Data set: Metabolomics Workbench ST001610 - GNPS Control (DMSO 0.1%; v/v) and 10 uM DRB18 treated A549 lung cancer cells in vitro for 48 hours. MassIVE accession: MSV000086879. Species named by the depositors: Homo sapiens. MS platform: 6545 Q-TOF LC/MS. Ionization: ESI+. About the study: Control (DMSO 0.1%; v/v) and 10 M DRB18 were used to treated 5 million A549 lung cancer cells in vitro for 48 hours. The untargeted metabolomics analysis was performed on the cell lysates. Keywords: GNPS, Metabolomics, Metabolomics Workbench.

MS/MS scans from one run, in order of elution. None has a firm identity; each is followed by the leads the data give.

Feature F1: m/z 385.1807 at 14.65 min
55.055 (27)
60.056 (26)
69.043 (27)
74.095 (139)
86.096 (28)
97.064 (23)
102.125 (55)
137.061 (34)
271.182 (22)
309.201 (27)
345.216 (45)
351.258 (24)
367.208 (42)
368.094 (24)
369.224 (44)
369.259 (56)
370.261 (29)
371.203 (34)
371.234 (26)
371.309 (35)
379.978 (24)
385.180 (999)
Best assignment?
Small ions: 86.096 C5H12N+, 74.095 C4H12N+, 55.055 C4H7+. Possible markers: 86.096 (leucine or isoleucine immonium).

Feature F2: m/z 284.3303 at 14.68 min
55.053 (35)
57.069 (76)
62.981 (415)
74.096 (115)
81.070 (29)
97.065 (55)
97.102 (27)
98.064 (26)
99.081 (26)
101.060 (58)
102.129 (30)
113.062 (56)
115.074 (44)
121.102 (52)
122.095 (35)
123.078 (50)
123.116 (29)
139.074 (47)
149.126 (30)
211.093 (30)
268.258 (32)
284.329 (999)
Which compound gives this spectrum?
Small ions: 81.070 C6H9+, 74.096 C4H12N+, 57.069 C4H9+, 55.053 C4H7+.

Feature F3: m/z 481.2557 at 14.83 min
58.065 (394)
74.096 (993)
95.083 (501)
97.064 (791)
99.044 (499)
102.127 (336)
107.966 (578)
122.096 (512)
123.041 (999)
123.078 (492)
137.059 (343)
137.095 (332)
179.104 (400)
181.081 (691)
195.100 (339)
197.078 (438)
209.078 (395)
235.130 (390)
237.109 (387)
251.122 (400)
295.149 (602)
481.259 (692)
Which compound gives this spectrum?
Small ions: 122.096 C8H12N+, 102.127 C6H16N+, 74.096 C4H12N+, 58.065 C3H8N+.

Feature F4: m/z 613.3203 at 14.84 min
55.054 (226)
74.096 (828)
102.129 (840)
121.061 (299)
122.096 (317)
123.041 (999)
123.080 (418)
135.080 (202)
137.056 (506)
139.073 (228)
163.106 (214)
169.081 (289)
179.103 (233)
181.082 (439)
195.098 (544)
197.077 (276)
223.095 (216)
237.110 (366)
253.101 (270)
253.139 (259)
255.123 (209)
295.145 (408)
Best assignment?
Small ions: 163.106 C6H15N2O3+, 122.096 C8H12N+, 74.096 C4H12N+, 55.054 C4H7+.

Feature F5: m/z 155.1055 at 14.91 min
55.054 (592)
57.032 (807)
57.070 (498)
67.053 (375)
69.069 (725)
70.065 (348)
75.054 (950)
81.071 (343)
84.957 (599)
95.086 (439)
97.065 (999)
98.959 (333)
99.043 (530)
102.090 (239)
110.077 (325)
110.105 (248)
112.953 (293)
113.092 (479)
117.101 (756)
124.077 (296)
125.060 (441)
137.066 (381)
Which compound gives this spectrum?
Neutral losses: C4H8 to 99.043. Small ions: 97.065 C6H9O+, 69.069 C5H9+, 57.070 C4H9+, 55.054 C4H7+.

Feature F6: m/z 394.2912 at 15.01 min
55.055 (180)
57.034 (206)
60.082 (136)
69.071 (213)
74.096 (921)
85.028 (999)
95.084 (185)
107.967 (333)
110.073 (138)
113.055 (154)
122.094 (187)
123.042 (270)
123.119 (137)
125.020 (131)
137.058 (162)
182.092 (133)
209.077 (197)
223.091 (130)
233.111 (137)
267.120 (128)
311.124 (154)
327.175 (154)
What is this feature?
Small ions: 85.028 C4H5O2+, 74.096 C4H12N+, 69.071 C5H9+, 57.034 C3H5O+, 55.055 C4H7+. Possible markers: 85.028 (the acylcarnitine marker).

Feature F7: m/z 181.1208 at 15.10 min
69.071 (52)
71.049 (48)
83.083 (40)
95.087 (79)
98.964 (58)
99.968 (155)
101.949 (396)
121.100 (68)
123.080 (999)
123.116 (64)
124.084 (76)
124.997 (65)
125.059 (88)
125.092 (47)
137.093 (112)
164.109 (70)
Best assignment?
Ion formula probably C11H17O2+.
Peaks:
- m/z 125.059 C7H9O2+ (loss of C4H8)
- m/z 123.116 C9H15+ (loss of C2H2O2)
- m/z 123.080 C8H11O+ (loss of C3H6O)
- m/z 121.100 C9H13+ (loss of C2H4O2)
- m/z 71.049 C4H7O+ (loss of C7H10O)
- m/z 69.071 C5H9+ (loss of C6H8O2)

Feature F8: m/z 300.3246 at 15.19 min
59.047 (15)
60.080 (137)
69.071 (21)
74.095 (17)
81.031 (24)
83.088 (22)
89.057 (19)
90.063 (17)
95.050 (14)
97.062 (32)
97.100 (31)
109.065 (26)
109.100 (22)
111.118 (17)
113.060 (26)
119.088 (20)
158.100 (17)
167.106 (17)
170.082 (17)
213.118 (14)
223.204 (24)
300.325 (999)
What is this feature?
Small ions: 74.095 C4H12N+, 69.071 C5H9+, 60.080 C3H10N+. Formula candidates: C19H42NO+ 0.25.

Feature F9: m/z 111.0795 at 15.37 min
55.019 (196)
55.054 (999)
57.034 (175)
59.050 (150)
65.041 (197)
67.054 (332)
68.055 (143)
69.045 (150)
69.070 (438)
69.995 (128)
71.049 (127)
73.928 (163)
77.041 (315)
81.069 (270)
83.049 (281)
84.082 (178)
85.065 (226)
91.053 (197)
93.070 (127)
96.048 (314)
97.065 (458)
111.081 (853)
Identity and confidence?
Neutral losses: H2O to 93.070, C2H4 to 83.049, CH2O to 81.069, C2H2O to 69.070. Small ions: 93.070 C7H9+, 85.065 C5H9O+, 69.070 C5H9+, 69.045 C3H5N2+, 67.054 C5H7+, 59.050 C3H7O+, 57.034 C3H5O+, 55.054 C4H7+, 55.019 C3H3O+.

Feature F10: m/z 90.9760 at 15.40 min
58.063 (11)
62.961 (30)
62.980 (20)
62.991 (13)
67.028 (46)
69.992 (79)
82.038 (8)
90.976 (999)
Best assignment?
Neutral losses: CO to 62.980.

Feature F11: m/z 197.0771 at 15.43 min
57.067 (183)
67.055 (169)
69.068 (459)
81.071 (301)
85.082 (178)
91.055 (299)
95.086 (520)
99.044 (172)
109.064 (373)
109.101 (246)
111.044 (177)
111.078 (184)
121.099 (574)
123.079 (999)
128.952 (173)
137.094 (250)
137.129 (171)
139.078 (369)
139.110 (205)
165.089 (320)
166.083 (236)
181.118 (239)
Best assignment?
Ion formula probably C8H14NaO4+.

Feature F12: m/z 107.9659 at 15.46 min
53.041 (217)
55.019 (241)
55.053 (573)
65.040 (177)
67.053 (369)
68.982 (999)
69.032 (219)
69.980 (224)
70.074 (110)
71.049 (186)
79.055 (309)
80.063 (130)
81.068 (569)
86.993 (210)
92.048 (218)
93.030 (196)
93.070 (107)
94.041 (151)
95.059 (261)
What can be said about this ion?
Not annotated.

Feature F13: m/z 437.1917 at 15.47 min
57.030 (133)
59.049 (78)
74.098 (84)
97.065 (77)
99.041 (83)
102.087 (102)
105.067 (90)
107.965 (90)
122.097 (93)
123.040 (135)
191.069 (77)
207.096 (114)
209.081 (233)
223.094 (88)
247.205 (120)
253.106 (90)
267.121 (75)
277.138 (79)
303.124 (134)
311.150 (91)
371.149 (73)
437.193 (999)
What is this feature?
Small ions: 122.097 C8H12N+, 97.065 C6H9O+, 59.049 C3H7O+.

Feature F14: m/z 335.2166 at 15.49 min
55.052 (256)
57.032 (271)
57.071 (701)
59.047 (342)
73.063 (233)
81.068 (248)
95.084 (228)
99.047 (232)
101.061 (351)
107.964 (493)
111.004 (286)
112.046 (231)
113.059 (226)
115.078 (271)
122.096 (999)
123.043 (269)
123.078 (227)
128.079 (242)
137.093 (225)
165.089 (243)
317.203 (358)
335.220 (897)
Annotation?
Small ions: 122.096 C8H12N+, 57.071 C4H9+, 57.032 C3H5O+.

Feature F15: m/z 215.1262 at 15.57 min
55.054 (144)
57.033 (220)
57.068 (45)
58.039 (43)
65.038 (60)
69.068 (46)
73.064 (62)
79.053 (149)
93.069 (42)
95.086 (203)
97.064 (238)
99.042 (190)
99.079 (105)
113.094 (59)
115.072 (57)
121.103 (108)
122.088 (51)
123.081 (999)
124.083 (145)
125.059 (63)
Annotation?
C11H19O4+; most likely C11H18O4 as [M+H]+. No structure assigned.
Peaks:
- m/z 125.059 C7H9O2+ (loss of C4H10O2)
- m/z 123.081 C8H11O+ (loss of C3H8O3)
- m/z 97.064 C6H9O+ (loss of C5H10O3)
- m/z 95.086 C7H11+ (loss of C4H8O4)
- m/z 93.069 C7H9+ (loss of C4H10O4)
- m/z 79.053 C6H7+ (loss of C5H12O4)
- m/z 73.064 C4H9O+ (loss of C7H10O3)
- m/z 65.038 C5H5+ (loss of C6H14O4)
- m/z 57.033 C3H5O+ (loss of C8H14O3)
- m/z 55.054 C4H7+ (loss of C7H12O4)

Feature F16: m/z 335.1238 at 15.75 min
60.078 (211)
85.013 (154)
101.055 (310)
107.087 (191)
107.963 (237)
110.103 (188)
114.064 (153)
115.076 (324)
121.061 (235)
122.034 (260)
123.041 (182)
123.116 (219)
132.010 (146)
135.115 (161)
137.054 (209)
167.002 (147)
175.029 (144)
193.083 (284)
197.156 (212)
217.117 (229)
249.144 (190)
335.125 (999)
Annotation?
Ion formula probably C19H20NaO4+.

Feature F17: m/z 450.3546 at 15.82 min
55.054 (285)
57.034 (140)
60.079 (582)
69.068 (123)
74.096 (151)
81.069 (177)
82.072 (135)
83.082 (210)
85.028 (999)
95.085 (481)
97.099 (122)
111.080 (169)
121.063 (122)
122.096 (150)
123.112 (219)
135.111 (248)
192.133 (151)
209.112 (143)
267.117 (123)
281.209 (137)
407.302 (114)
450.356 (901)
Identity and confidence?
Ion formula probably C27H48NO4+.

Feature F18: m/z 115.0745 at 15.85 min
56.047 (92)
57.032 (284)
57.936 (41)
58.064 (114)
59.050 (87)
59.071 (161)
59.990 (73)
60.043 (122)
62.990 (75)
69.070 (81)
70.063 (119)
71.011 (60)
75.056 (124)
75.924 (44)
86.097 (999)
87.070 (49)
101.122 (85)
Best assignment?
Small ions: 75.056 C2H7N2O+, 69.070 C5H9+, 59.050 C3H7O+, 57.032 C3H5O+.

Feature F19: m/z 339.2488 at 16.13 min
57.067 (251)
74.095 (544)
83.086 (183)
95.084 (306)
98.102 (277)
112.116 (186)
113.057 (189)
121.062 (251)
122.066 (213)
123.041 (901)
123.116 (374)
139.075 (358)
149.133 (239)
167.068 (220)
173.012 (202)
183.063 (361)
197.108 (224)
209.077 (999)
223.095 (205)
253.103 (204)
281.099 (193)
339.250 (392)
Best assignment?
Small ions: 149.133 C11H17+, 123.116 C9H15+, 83.086 C6H11+, 74.095 C4H12N+.

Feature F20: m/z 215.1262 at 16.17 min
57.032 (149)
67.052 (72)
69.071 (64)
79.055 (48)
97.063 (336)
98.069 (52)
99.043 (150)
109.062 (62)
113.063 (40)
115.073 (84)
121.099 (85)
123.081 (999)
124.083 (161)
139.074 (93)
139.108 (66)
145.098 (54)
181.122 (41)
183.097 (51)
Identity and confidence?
Ion formula probably C11H19O4+. The call may need more than this one scan.
Peaks:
- m/z 139.074 C8H11O2+ (loss of C3H8O2)
- m/z 123.081 C8H11O+ (loss of C3H8O3)
- m/z 99.043 C5H7O2+ (loss of C6H12O2)
- m/z 97.063 C6H9O+ (loss of C5H10O3)
- m/z 79.055 C6H7+ (loss of C5H12O4)
- m/z 69.071 C5H9+ (loss of C6H10O4)

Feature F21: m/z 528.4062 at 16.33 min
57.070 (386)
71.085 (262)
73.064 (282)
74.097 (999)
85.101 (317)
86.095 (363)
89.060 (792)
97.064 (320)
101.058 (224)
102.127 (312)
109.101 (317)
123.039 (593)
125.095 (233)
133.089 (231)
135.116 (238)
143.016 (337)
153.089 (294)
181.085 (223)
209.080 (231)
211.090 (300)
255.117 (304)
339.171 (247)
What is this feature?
Small ions: 135.116 C10H15+, 109.101 C8H13+, 102.127 C6H16N+, 89.060 C4H9O2+, 86.095 C5H12N+, 85.101 C6H13+, 74.097 C4H12N+, 71.085 C5H11+, 57.070 C4H9+. Possible markers: 89.060 (polyethylene glycol unit), 86.095 (leucine or isoleucine immonium).

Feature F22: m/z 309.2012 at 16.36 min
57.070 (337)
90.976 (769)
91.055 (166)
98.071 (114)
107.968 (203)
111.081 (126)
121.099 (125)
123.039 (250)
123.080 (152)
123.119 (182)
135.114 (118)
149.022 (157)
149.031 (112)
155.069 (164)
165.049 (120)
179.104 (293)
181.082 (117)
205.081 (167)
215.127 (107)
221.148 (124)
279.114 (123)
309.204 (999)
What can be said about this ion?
Small ions: 57.070 C4H9+.
